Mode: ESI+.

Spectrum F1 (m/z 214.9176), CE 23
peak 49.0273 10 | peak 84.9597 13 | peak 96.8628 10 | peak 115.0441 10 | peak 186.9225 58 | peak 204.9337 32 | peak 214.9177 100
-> Likely inorganic or metal-containing ion. A better scan would help confirm this. It comes off at 24.8 min.

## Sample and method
Organism: Homo sapiens
Instrument: Thermo Orbitrap Exploris 240
Material: cultured fibroblast cells
Strain: HFF-hTERT fibroblasts
Treatment: HCMV infection (TB40/E-GFP)
Time: 72 hours post infection
Run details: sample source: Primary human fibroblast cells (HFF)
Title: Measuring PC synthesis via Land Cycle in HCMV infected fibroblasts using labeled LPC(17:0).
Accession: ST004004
